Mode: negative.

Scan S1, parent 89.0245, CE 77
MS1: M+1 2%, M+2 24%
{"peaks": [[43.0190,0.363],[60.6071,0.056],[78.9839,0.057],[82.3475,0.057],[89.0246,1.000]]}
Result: The ion is C3H5O3-. This scan alone may not settle the call. Confidence 0.98. Observed at 14.6 min.
Peak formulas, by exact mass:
- 43.0190 C2H3O- (CH2O2 lost)
- 89.0246 C3H5O3- (precursor)

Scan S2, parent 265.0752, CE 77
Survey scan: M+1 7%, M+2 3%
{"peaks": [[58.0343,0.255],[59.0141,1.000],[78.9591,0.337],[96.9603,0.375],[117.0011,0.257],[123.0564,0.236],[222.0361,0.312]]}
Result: The ion is C10H17O6S-. This scan alone may not settle the call. Confidence 0.90. Observed at 14.6 min.
Peak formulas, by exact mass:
- 59.0141 C2H3O2-
- 96.9603 HO4S-
- 117.0011 C4H5O2S-

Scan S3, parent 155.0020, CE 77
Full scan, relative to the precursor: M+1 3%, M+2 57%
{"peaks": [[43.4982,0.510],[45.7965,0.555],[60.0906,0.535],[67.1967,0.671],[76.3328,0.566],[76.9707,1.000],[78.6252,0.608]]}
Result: Tentative composition C3H7O5S-. This scan alone may not settle the call. Observed at 14.6 min.

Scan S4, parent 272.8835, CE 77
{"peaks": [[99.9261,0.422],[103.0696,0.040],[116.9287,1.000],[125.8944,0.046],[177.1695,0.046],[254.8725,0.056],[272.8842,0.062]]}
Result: Likely inorganic or metal-containing ion. This scan alone may not settle the call. Confidence 0.78. Observed at 14.6 min.

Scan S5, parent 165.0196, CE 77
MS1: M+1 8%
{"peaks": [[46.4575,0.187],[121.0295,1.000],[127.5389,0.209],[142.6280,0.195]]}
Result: Likely formula C8H6O4 ([M-H]-, ion C8H5O4-). This scan alone may not settle the call. Confidence 0.92. Observed at 14.6 min.
Peak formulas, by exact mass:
- 121.0295 C7H5O2- (CO2 lost)

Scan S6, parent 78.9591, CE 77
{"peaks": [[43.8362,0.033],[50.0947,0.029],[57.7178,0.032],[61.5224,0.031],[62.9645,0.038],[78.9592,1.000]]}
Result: The ion is O3P-. Possibly formed in the source. Observed at 14.6 min.

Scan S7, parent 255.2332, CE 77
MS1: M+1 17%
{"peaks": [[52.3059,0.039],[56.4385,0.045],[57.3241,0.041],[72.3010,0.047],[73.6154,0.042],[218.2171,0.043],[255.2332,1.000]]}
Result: Tentative composition C16H31O2-. This scan alone may not settle the call. Observed at 14.6 min.

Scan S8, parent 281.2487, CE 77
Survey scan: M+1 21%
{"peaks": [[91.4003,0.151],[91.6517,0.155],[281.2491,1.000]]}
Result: The ion is C18H33O2-. This scan alone may not settle the call. Observed at 14.6 min.

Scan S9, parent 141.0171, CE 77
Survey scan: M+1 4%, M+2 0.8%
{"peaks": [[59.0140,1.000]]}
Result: Tentative composition C4H6NaO4-. This ion alone may not settle the call. Confidence 0.88. Observed at 14.6 min.
Peak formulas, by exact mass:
- 59.0140 C2H3O2- (C2H3NaO2 lost)

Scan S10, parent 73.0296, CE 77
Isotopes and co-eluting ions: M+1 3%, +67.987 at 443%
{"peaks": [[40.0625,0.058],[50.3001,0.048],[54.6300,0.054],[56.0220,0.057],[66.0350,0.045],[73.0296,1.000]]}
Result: The ion is C3H5O2-. Possibly formed in the source. Observed at 14.6 min.

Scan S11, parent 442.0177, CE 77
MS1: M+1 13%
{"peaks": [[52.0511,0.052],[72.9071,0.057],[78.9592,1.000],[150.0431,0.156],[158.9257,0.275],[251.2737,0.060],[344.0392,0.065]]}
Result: [M-H]- of C10H15N5O11P2, probably Guanosine diphosphate, Nc1nc(=O)c2ncn(C3OC(COP(=O)(O)OP(=O)(O)O)C(O)C3O)c2[nH]1. Likely class: Purine nucleotides. Confidence 0.81. Observed at 14.6 min.
Possible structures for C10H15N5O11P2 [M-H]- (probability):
- Guanosine diphosphate, Nc1nc(=O)c2ncn(C3OC(COP(=O)(O)OP(=O)(O)O)C(O)C3O)c2[nH]1, p=0.81
- none of these, p=0.19
Peak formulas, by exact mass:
- 78.9592 O3P- metaphosphate

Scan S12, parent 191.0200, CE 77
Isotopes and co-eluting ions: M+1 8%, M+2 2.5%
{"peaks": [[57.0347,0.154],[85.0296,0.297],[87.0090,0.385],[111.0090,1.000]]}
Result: [M-H]- of C6H8O7; probably Citric acid, O=C(O)CC(O)(CC(=O)O)C(=O)O or a near isomer. Likely class: Carboxylic acids and derivatives. Confidence 0.79. Observed at 14.6 min.
Possible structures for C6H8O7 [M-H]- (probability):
- Citric acid, O=C(O)CC(O)(CC(=O)O)C(=O)O, p=0.47
- none of these, p=0.53
Peak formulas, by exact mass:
- 57.0347 C3H5O-
- 85.0296 C4H5O2-
- 87.0090 C3H3O3-
- 111.0090 C5H3O3- (CH4O4 lost)

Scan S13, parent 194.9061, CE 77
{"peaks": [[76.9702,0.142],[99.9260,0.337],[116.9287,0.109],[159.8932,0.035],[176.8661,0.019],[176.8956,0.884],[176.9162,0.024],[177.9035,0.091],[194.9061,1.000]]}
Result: Likely inorganic or metal-containing ion. Confidence 0.80. Observed at 14.6 min.

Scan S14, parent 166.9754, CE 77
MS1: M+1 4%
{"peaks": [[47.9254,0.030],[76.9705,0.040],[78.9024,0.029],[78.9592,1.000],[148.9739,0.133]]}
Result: Likely formula C3H5O6P ([M-H]-, ion C3H4O6P-). Confidence 0.89. Observed at 14.6 min.
Possible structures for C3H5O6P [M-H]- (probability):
- Phosphoenolpyruvate, C=C(OP(=O)(O)O)C(=O)O, p=0.21
- phosphono prop-2-eneperoxoate, C=CC(=O)OOP(=O)(O)O, p=0.05
- phosphono 2-oxopropanoate, CC(=O)C(=O)OP(=O)(O)O, p=0.05
- none of these, p=0.69
Peak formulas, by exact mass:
- 78.9592 O3P- (C3H4O3 lost)

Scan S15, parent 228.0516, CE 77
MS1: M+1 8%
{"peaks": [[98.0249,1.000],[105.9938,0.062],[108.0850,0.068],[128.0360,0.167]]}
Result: Likely formula C9H11NO6 ([M-H]-, ion C9H10NO6-). Confidence 0.73. Observed at 14.6 min.
Possible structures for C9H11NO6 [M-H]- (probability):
- 2-(2,5-dioxopyrrolidin-1-yl)pentanedioic acid, O=C(O)CCC(C(=O)O)N1C(=O)CCC1=O, p=0.11
- none of these, p=0.89
Peak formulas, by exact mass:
- 98.0249 C4H4NO2-
- 128.0360 C5H6NO3-

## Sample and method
Sample origin: Escherichia coli
Instrument: Thermo Orbitrap Exploris 240
Sample metadata: strain: clinical isolate; dose: 4x MIC; time: 0 h; material: bacterial cell pellet
Project: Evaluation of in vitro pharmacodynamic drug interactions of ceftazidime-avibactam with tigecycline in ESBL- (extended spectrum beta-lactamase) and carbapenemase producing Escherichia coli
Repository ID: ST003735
